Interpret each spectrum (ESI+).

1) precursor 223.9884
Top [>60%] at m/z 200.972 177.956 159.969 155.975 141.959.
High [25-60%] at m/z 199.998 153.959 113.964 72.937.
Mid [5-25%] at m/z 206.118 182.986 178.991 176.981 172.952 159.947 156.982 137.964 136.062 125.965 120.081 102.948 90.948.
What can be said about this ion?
Likely inorganic or metal-containing ion. (p = 0.80). tR 0.6 min.

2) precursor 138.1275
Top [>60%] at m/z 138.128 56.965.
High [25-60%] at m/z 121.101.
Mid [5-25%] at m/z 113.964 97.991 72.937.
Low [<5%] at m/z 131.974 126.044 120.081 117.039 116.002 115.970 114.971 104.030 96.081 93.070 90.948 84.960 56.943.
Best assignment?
Ion formula C9H16N+; adduct and structure open. tR 0.5 min.

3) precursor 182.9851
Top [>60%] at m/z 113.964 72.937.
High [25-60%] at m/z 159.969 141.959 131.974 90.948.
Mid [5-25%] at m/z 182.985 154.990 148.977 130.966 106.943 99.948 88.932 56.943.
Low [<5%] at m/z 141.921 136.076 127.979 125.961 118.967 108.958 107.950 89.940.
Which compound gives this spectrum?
Likely inorganic or metal-containing ion. (p = 0.80). tR 0.6 min.

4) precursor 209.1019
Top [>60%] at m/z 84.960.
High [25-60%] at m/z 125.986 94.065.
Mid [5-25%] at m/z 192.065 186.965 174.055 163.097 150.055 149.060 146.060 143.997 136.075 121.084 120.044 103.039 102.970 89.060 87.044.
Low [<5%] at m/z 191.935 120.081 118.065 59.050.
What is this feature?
Ion formula C8H17O6+; adduct and structure open. This scan alone may not settle the call. Some main peaks are unassigned, so the spectrum may be mixed. tR 0.5 min.

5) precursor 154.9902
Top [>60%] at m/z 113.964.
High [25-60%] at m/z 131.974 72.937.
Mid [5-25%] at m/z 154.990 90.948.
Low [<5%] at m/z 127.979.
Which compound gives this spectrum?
Likely inorganic or metal-containing ion. (p = 0.80). tR 0.6 min.

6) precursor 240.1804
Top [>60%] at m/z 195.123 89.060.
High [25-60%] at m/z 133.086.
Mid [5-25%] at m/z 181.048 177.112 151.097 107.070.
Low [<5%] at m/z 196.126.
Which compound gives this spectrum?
Likely 3,6,9,12-Tetraoxatetradecan-1-ol, CCOCCOCCOCCOCCO (C10H22O5, [M+NH4]+). Class: Organooxygen compounds. (p = 0.73). tR 0.5 min.
Peak assignments: 89.060 C4H9O2+ (C6H17NO3 lost) | 107.070 C4H11O3+ (piece *OCCOCCO) | 151.097 C6H15O4+ (piece *OCCOCCOCCO) | 177.112 C8H17O4+ (C2H9NO lost) | 195.123 C8H19O5+ (C2H7N lost)
Possible structures for C10H22O5 [M+NH4]+ (probability): 3,6,9,12-Tetraoxatetradecan-1-ol, CCOCCOCCOCCOCCO: 73% | none of these: 27%

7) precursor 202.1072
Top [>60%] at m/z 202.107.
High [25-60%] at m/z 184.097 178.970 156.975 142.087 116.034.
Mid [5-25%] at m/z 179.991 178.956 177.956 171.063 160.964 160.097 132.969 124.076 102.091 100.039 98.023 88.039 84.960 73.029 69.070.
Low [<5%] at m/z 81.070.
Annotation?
Likely pantothenic acid, CC(C)(CO)C(O)C(=O)NCCC(=O)O or a close isomer (C9H17NO5, [M+H-H2O]+). (p = 0.73). tR 0.5 min.
Peak assignments: 69.070 C5H9+ (C4H7NO4 lost) | 73.029 C3H5O2+ (C6H11NO2 lost) | 81.070 C6H9+ (C3H7NO4 lost) | 88.039 C3H6NO2+ (C6H10O2 lost) | 98.023 C4H4NO2+ (C5H12O2 lost) | 100.039 C4H6NO2+ (C5H10O2 lost) | 102.091 C5H12NO+ (C4H4O3 lost) | 116.034 C4H6NO3+ (C5H10O lost) | 124.076 C7H10NO+ (C2H6O3 lost) | 142.087 C7H12NO2+ (C2H4O2 lost) | 160.097 C7H14NO3+ (C2H2O lost) | 184.097 C9H14NO3+ (H2O lost) | 202.107 precursor
Possible structures for C9H17NO5 [M+H-H2O]+ (probability): pantothenic acid, CC(C)(CO)C(O)C(=O)NCCC(=O)O: 45% | none of these: 55%

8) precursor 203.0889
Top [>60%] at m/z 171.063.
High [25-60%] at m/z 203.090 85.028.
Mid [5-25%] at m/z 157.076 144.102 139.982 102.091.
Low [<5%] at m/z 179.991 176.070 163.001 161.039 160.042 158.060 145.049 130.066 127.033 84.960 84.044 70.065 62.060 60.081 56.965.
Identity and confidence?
Tentative composition C7H16NaO5+. (p = 0.69). tR 0.5 min.
Peak assignments: 85.028 C4H5O2+ (C3H11NaO3 lost) | 171.063 C6H12NaO4+ (CH4O lost) | 203.090 precursor

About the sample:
Organism or sample type: Mus musculus
Instrument: Q Exactive
This injection: method: C18 reverse phase, positive mode, Q Exactive; material: serum; extract: methanol-water (4:1); treatment: sleep deprivation; strain: C57BL/6N
Title: ONR Primary - plasma
